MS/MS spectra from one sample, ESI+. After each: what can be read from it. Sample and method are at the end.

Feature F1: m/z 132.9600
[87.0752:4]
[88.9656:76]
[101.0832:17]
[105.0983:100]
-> Likely inorganic or metal-containing ion. A better scan would help confirm this. Retention time: 11.1 min.

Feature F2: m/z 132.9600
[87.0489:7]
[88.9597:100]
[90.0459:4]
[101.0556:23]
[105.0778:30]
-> Likely inorganic or metal-containing ion. A better scan would help confirm this. Retention time: 11.3 min.

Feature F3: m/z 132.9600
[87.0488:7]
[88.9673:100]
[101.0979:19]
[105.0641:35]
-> Likely inorganic or metal-containing ion. A better scan would help confirm this. Retention time: 11.2 min.

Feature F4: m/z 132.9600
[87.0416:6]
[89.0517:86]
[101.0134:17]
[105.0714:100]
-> Likely inorganic or metal-containing ion. A better scan would help confirm this. Retention time: 11.1 min.

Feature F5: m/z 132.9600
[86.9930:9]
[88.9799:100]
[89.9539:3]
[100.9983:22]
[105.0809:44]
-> Likely inorganic or metal-containing ion. A better scan would help confirm this. Retention time: 11.2 min.

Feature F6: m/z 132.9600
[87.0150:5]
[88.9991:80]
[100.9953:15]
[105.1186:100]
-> Likely inorganic or metal-containing ion. A better scan would help confirm this. Retention time: 11.1 min.

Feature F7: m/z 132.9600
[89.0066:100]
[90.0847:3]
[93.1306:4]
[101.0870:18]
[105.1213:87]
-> Likely inorganic or metal-containing ion. A better scan would help confirm this. Retention time: 11.2 min.

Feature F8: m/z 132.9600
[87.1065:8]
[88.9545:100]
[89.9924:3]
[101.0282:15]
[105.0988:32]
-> Likely inorganic or metal-containing ion. A better scan would help confirm this. Retention time: 11.3 min.

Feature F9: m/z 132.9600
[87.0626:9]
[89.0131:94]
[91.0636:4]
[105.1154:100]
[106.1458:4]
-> Likely inorganic or metal-containing ion. A better scan would help confirm this. Retention time: 11.1 min.

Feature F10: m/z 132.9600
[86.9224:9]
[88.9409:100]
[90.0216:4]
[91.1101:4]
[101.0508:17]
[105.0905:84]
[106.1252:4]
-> Likely inorganic or metal-containing ion. A better scan would help confirm this. Retention time: 11.2 min.

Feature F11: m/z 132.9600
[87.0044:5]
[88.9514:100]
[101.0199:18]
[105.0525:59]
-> Likely inorganic or metal-containing ion. A better scan would help confirm this. Retention time: 11.2 min.

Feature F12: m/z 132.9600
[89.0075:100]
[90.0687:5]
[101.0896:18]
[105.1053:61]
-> Likely inorganic or metal-containing ion. A better scan would help confirm this. Retention time: 11.2 min.

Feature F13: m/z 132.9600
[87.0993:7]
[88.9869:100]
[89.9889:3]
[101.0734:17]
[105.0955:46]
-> Likely inorganic or metal-containing ion. A better scan would help confirm this. Retention time: 11.2 min.

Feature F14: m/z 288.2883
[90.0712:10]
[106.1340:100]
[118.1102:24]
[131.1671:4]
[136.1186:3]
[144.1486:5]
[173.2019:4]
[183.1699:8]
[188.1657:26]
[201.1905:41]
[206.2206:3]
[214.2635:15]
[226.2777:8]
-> Ion formula probably C17H38NO2+. A better scan would help confirm this. Much of the strong signal is not assigned to this ion. Retention time: 11.3 min.

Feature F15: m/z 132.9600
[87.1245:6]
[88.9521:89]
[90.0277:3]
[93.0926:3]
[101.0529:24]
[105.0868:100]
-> Likely inorganic or metal-containing ion. A better scan would help confirm this. Retention time: 11.1 min.

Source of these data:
Species: Homo sapiens
Mass spectrometer: LTQ Orbitrap Velos (Thermo Scientific)
Material: maternal plasma
Dataset: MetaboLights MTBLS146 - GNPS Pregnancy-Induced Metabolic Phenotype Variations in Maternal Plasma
